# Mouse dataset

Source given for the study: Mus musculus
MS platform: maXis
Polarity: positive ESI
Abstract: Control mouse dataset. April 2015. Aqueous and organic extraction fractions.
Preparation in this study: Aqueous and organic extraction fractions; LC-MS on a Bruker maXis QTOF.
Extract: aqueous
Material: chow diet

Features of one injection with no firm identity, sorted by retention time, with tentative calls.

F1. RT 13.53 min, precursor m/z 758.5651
108.0839:3 124.9986:5[C2H6O4P+] 146.9797:5 184.0725:100[C5H15NO4P+] 207.9691:3 210.1186:4 296.1638:3 360.9053:4 432.0123:3 438.7813:3 476.3386:4 506.3735:4 573.4718:4 618.5919:4 651.4472:3 755.4265:4 755.4969:14 755.8394:20 756.1694:15 756.5082:8 756.8303:5 758.5622:10[C42H81NO8P+ precursor]
Best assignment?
Probably PC 34:2, C42H80NO8P, as [M+H]+.

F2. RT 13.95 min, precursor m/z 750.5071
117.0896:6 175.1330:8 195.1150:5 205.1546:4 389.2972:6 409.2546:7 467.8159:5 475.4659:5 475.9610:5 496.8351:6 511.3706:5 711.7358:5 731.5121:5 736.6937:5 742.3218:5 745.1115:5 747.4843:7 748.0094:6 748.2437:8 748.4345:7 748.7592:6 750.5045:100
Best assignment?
Best ion formula, uncertain: C42H73NO8P+. A better scan would help confirm this.

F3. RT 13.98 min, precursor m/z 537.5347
132.9837:4 135.9794:4 158.9557:4 203.0491:8 242.8957:4 252.2640:4 254.2551:6 256.2663:4 264.2686:29[C18H34N+] 265.2639:6[C17H33N2+] 266.0467:4 281.2916:29 282.2789:100[C18H36NO+] 283.2841:29 284.2902:7 299.3021:15 300.3066:11 306.1380:4 310.3138:4 355.1852:4 494.3408:4 520.3115:4
What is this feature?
Likely formula C34H68N2O2 ([M+H]+, ion C34H69N2O2+). A better scan would help confirm this.
Structure candidates for C34H68N2O2 [M+H]+, most likely first: N-[2-(hexadecanoylamino)ethyl]hexadecanamide, CCCCCCCCCCCCCCCC(=O)NCCNC(=O)CCCCCCCCCCCCCCC (0.25) | 2-hexyl-N-[2-(2-hexyldecanoylamino)ethyl]decanamide, CCCCCCCCC(CCCCCC)C(=O)NCCNC(=O)C(CCCCCC)CCCCCCCC (0.03) | none of these (0.72)

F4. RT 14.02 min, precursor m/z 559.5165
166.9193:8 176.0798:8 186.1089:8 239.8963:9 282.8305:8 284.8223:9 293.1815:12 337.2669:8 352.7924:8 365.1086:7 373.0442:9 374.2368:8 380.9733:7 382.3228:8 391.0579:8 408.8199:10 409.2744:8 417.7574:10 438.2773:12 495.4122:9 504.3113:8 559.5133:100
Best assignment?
Best ion formula, uncertain: C34H68N2NaO2+. This ion alone may not settle the call.

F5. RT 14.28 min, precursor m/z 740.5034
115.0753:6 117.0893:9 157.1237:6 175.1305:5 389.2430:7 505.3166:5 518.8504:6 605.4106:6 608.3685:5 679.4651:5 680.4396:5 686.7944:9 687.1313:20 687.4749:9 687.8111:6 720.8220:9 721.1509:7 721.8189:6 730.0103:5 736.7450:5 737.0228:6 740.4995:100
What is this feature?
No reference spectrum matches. No confident formula. By mass alone: 115.0753 C6H11O2+.

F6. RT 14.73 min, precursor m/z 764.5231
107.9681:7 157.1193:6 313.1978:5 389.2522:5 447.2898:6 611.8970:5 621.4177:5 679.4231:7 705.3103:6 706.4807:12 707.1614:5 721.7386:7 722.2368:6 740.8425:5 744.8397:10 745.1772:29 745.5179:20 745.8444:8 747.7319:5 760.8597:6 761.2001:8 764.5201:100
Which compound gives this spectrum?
Best ion formula, uncertain: C43H75NO8P+. A better scan would help confirm this.

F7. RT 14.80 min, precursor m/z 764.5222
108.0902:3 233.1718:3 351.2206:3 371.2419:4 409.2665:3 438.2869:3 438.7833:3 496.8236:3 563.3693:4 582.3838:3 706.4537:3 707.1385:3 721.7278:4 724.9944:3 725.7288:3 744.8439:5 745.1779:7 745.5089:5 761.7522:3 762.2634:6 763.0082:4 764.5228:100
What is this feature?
Best ion formula, uncertain: C43H75NO8P+. A better scan would help confirm this.

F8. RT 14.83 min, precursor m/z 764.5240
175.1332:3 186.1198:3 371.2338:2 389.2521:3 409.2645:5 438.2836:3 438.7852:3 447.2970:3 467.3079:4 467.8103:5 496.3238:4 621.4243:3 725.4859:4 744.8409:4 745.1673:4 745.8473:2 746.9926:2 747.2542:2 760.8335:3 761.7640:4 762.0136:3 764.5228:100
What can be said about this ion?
Best ion formula, uncertain: C43H75NO8P+. A better scan would help confirm this.
